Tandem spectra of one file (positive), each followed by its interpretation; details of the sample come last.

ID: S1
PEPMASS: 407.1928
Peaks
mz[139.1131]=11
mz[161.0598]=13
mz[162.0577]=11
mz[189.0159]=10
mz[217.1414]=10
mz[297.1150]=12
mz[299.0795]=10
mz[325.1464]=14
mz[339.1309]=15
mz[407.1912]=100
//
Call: Composition C22H28N2NaO4+; not identified further. Another ion of the same compound would help confirm this. RT = 3.3 min

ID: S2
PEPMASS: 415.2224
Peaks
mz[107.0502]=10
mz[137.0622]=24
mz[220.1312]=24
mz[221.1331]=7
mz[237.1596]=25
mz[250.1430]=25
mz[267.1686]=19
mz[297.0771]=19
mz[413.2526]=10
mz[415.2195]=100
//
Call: Composition C23H31N2O5+; not identified further. A better scan would help confirm this. RT = 3.4 min

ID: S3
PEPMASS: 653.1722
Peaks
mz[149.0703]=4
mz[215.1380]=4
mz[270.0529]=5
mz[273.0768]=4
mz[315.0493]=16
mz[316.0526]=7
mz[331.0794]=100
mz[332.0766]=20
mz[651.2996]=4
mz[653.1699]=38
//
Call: Tentative composition C29H33O17+. A better scan would help confirm this. Confidence 0.68. RT = 3.4 min.
Assigned peaks: 273.0768 C15H13O5+; 315.0493 C16H11O7+; 331.0794 C17H15O7+; 653.1699 precursor

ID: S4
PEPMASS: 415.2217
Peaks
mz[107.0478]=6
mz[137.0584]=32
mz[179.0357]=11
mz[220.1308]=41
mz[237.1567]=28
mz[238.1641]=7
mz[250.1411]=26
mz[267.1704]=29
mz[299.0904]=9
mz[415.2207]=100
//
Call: Likely formula C23H30N2O5 ([M+H]+, ion C23H31N2O5+). Likely class: Phenols. A better scan would help confirm this. Confidence 0.93. RT = 3.4 min.
Possible structures for C23H30N2O5 [M+H]+ (probability): COc1cc(CCC(=O)NCCCCNC(=O)CCc2ccc(O)cc2)ccc1O (in silico) (18%); other (82%)
Assigned peaks: 238.1641 C10H24NO5+; 267.1704 C14H23N2O3+; 299.0904 C17H15O5+; 415.2207 precursor

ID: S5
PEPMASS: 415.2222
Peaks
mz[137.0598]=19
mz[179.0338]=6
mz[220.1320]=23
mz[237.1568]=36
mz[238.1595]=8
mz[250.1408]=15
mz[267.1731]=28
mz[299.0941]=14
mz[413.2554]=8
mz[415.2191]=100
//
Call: Likely formula C23H30N2O5 ([M+H]+, ion C23H31N2O5+). Likely class: Phenols. A better scan would help confirm this. Confidence 0.92. RT = 3.4 min.
Possible structures for C23H30N2O5 [M+H]+ (probability): COc1cc(CCC(=O)NCCCCNC(=O)CCc2ccc(O)cc2)ccc1O (in silico) (18%); other (82%)
Assigned peaks: 137.0598 C8H9O2+; 179.0338 C9H7O4+; 220.1320 C13H18NO2+; 267.1731 C19H23O+; 415.2191 precursor

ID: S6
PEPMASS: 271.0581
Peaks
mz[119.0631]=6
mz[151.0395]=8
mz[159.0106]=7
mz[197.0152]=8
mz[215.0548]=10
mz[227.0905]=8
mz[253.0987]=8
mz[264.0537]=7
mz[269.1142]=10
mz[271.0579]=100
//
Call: Tentative composition C15H11O5+. A better scan would help confirm this. RT = 3.4 min

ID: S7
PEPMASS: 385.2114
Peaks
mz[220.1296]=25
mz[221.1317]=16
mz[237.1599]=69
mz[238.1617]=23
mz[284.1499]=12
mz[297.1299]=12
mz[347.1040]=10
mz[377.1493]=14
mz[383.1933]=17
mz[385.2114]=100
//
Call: Tentative composition C22H29N2O4+. RT = 3.5 min

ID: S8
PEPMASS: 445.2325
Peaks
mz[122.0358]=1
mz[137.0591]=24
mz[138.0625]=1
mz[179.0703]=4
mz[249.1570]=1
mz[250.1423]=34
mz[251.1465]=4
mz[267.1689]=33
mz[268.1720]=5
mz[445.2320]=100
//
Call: [M+H]+ of C24H32N2O6; best candidate, uncertain: JBIR-94, COc1cc(CCC(=O)NCCCCNC(=O)CCc2ccc(O)c(OC)c2)ccc1O. Likely class: Phenols. Confidence 0.67. RT = 3.5 min.
Possible structures for C24H32N2O6 [M+H]+ (probability): JBIR-94, COc1cc(CCC(=O)NCCCCNC(=O)CCc2ccc(O)c(OC)c2)ccc1O (67%); other (33%)
Assigned peaks: 137.0591 C8H9O2+; 179.0703 C10H11O3+; 250.1423 C14H20NO3+; 267.1689 C14H23N2O3+; 445.2320 precursor

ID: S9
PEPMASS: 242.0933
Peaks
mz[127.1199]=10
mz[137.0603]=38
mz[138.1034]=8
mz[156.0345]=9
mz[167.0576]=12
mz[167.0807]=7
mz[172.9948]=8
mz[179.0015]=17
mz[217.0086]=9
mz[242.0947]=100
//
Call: Unassigned. RT = 3.5 min

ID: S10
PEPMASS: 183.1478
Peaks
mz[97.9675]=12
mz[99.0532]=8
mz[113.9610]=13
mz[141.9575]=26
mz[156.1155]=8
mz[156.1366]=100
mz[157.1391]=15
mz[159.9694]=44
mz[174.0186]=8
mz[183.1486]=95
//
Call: Composition C10H19N2O+; not identified further. A better scan would help confirm this. Much of the strong signal is not assigned to this ion. RT = 3.5 min

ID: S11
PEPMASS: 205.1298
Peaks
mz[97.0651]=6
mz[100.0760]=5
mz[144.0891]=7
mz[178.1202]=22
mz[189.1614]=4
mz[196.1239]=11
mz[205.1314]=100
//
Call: Tentative composition C10H18N2NaO+. A better scan would help confirm this. Confidence 0.81. RT = 3.5 min.
Assigned peaks: 97.0651 C6H9O+; 100.0760 C5H10NO+; 178.1202 C9H17NNaO+ (loss of HCN); 205.1314 precursor

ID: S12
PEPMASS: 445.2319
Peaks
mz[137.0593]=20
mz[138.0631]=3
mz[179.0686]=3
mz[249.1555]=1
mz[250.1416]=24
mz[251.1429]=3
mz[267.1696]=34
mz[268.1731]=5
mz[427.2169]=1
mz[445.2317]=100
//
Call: [M+H]+ of C24H32N2O6; best candidate, uncertain: JBIR-94, COc1cc(CCC(=O)NCCCCNC(=O)CCc2ccc(O)c(OC)c2)ccc1O. Likely class: Phenols. Confidence 0.67. RT = 3.5 min.
Possible structures for C24H32N2O6 [M+H]+ (probability): JBIR-94, COc1cc(CCC(=O)NCCCCNC(=O)CCc2ccc(O)c(OC)c2)ccc1O (67%); other (33%)
Assigned peaks: 137.0593 C8H9O2+; 267.1696 C14H23N2O3+; 445.2317 precursor

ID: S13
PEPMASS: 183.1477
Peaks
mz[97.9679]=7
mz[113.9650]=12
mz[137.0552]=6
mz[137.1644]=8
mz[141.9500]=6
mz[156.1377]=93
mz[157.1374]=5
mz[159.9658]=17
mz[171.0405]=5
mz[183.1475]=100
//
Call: Likely formula C10H18N2O ([M+H]+, ion C10H19N2O+). Confidence 0.87. RT = 3.5 min.
Assigned peaks: 156.1377 C9H18NO+ (loss of HCN); 183.1475 precursor

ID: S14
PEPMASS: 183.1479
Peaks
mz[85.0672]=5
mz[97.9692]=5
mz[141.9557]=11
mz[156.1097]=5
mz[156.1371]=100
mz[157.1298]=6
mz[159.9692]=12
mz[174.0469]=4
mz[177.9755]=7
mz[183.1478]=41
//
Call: Likely formula C10H18N2O ([M+H]+, ion C10H19N2O+). A better scan would help confirm this. Confidence 0.86. RT = 3.5 min.
Assigned peaks: 156.1371 C9H18NO+ (loss of HCN); 183.1478 precursor

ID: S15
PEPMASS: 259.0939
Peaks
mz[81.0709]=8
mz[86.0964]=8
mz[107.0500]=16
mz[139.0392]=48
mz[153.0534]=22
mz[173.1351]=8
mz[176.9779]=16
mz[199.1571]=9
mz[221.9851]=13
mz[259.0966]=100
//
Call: By mass alone: 139.0392 C7H7O3+, 107.0500 C7H7O+, 86.0964 C5H12N+, 81.0709 C6H9+. RT = 3.6 min

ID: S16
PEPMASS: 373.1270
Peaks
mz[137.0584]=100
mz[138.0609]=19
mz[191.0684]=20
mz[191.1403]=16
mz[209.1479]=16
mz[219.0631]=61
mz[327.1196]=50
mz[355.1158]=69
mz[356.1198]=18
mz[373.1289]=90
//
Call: Composition C20H21O7+; not identified further. A better scan would help confirm this. RT = 3.6 min

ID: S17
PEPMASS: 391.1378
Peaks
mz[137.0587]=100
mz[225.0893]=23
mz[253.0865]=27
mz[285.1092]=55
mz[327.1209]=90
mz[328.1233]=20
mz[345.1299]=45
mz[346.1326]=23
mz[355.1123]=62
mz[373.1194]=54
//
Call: Composition C20H23O8+; not identified further. RT = 3.6 min

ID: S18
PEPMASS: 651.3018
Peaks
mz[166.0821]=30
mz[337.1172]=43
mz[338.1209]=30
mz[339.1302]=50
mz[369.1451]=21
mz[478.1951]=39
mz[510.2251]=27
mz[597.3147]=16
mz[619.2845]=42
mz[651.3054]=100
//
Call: Likely formula C34H42N4O9 ([M+H]+, ion C34H43N4O9+). A better scan would help confirm this. Confidence 0.76. RT = 3.6 min.
Possible structures for C34H42N4O9 [M+H]+ (probability): COC(=O)C1C(=O)c2c([nH]c(CC3NC(=O)C(C)=C3CCO)c2C)C1c1[nH]c(CC2NC(=O)C(CCO)=C2C)c(C)c1CCC(=O)O (in silico) (12%); other (88%)
Assigned peaks: 166.0821 C4H12N3O4+; 337.1172 C19H17N2O4+; 339.1302 C14H19N4O6+; 369.1451 C20H21N2O5+; 478.1951 C26H28N3O6+; 651.3054 precursor

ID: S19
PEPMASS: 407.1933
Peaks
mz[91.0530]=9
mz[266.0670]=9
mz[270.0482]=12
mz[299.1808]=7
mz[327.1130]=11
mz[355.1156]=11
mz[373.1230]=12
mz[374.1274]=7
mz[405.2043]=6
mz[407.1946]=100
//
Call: Tentative composition C22H28N2NaO4+. Another ion of the same compound would help confirm this. RT = 3.7 min

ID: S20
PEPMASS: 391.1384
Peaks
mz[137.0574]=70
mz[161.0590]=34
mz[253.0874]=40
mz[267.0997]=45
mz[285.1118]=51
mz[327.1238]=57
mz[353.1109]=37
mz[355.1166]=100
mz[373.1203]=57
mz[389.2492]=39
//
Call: Likely formula C20H22O8 ([M+H]+, ion C20H23O8+). Much of the strong signal is not assigned to this ion. RT = 3.7 min

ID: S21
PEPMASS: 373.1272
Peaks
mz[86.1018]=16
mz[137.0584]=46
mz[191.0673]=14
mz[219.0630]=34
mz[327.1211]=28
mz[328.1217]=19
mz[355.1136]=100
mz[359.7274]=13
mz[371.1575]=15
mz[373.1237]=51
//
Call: Mass differences fit CH2O2 to 327.1211. RT = 3.7 min

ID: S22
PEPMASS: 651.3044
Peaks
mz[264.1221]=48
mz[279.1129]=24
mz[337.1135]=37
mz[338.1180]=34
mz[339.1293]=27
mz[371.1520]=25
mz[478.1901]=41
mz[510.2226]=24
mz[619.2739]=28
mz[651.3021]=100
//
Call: Tentative composition C34H43N4O9+. A better scan would help confirm this. Confidence 0.57. RT = 3.7 min.
Assigned peaks: 264.1221 C14H18NO4+; 279.1129 C17H15N2O2+; 337.1135 C14H17N4O6+; 339.1293 C14H19N4O6+; 510.2226 C27H32N3O7+; 619.2739 C33H39N4O8+ (loss of CH4O); 651.3021 precursor

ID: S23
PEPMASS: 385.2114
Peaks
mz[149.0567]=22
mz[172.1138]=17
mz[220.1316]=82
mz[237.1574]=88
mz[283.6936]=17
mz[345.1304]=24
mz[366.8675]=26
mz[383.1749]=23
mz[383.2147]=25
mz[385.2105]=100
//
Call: Tentative composition C22H29N2O4+. Much of the strong signal is not assigned to this ion. RT = 3.7 min

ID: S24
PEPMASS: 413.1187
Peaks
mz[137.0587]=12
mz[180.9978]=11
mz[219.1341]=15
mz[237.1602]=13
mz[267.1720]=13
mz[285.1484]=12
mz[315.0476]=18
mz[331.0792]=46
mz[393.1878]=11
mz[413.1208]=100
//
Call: Tentative composition C20H22NaO8+. RT = 3.7 min

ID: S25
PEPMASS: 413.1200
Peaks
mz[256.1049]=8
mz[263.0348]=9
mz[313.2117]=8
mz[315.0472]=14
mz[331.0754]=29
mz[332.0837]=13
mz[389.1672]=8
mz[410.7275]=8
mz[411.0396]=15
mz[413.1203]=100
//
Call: Composition C20H22NaO8+; not identified further. Another ion of the same compound would help confirm this. RT = 3.7 min

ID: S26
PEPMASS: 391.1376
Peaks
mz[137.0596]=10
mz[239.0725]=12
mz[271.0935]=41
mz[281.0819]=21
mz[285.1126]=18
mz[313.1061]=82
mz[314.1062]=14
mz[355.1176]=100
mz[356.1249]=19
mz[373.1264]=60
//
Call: Likely formula C20H22O8 ([M+H]+, ion C20H23O8+). Confidence 0.83. RT = 3.7 min.
Possible structures for C20H22O8 [M+H]+ (probability): COc1cc(CCC(=O)O)cc(-c2cc(CCC(=O)O)cc(OC)c2O)c1O (30%); COc1ccc(-c2c(CCC(=O)O)cc(OC)c(OC)c2OC)c(C(=O)O)c1 (4%); other (66%)
Assigned peaks: 137.0596 C8H9O2+; 281.0819 C17H13O4+; 285.1126 C17H17O4+; 313.1061 C18H17O5+ (loss of C2H6O3); 355.1176 C20H19O6+ (loss of 2 H2O); 356.1249 C20H20O6+•; 373.1264 C20H21O7+ (loss of H2O)

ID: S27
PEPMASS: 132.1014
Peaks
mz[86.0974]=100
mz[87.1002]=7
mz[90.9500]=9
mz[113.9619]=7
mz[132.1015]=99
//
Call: Tentatively Leucine, CC(C)CC(N)C(=O)O or a related isomer (C6H13NO2, [M+H]+). Likely class: Carboxylic acids and derivatives. Confidence 0.61. RT = 3.7 min.
Possible structures for C6H13NO2 [M+H]+ (probability): Leucine, CC(C)CC(N)C(=O)O (61%); Isoleucine, CCC(C)C(N)C(=O)O (7%); other (32%)
Assigned peaks: 86.0974 C5H12N+ (loss of CH2O2); 132.1015 precursor

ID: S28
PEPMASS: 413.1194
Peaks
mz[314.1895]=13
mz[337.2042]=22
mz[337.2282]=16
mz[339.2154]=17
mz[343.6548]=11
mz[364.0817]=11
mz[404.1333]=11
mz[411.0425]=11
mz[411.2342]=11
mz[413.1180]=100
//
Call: Composition C20H22NaO8+; not identified further. Another ion of the same compound would help confirm this. RT = 3.8 min

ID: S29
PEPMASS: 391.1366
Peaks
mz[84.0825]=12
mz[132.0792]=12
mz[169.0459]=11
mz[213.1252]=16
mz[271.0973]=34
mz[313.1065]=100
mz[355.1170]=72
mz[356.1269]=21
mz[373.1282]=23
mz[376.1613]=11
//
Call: Mass differences fit H2O to 373.1282, 2 H2O to 355.1170. RT = 3.8 min

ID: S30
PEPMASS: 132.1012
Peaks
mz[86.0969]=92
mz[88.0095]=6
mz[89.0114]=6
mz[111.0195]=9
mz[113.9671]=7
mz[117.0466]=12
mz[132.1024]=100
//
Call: Tentatively Leucine, CC(C)CC(N)C(=O)O or a related isomer (C6H13NO2, [M+H]+). Likely class: Carboxylic acids and derivatives. Confidence 0.55. RT = 3.8 min.
Possible structures for C6H13NO2 [M+H]+ (probability): Leucine, CC(C)CC(N)C(=O)O (55%); Isoleucine, CCC(C)C(N)C(=O)O (6%); other (39%)
Assigned peaks: 86.0969 C5H12N+ (loss of CH2O2); 132.1024 precursor

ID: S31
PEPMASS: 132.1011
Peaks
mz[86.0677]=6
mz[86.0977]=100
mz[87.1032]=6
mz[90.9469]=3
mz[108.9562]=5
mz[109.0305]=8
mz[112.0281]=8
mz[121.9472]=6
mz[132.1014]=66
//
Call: Composition C6H14NO2+; not identified further. A better scan would help confirm this. RT = 3.9 min

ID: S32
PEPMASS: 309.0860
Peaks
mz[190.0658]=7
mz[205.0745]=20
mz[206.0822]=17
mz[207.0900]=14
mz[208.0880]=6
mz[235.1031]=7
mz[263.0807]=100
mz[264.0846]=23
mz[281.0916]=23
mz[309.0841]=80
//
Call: Mass differences fit CO to 281.0916, CH2O2 to 263.0807. Tentative formulas, best first: C17H13N2O4+ (58% of fragment height). If right, neutral C17H12N2O4, [M+H]+. Assuming C17H13N2O4+: assigned ions: 281.0916 C16H13N2O3+, 263.0807 C16H11N2O2+, 205.0745 C14H9N2+, 190.0658 C14H8N+. RT = 4.0 min

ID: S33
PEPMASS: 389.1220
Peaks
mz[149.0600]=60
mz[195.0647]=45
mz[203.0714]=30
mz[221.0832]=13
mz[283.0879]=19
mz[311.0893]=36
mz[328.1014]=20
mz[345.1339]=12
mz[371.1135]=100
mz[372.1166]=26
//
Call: Likely formula C20H20O8 ([M+H]+, ion C20H21O8+). Confidence 0.85. RT = 4.0 min.
Assigned peaks: 149.0600 C9H9O2+; 195.0647 C10H11O4+; 203.0714 C12H11O3+; 311.0893 C18H15O5+ (loss of C2H6O3); 345.1339 C19H21O6+ (loss of CO2); 371.1135 C20H19O7+ (loss of H2O)

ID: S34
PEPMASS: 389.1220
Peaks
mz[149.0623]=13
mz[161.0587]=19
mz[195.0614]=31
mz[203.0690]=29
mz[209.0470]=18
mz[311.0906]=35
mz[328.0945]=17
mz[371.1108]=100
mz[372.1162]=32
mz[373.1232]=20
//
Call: Likely formula C20H20O8 ([M+H]+, ion C20H21O8+). Confidence 0.83. RT = 4.0 min.
Assigned peaks: 161.0587 C10H9O2+; 203.0690 C12H11O3+; 311.0906 C18H15O5+ (loss of C2H6O3); 328.0945 C18H16O6+•; 371.1108 C20H19O7+ (loss of H2O)

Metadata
Organism or sample type: Mus musculus
MS platform: maXis
Preparation in this study: Extracts of mouse samples analysed by LC-MS on a maXis qTOF; extraction solvent blanks included.
Study: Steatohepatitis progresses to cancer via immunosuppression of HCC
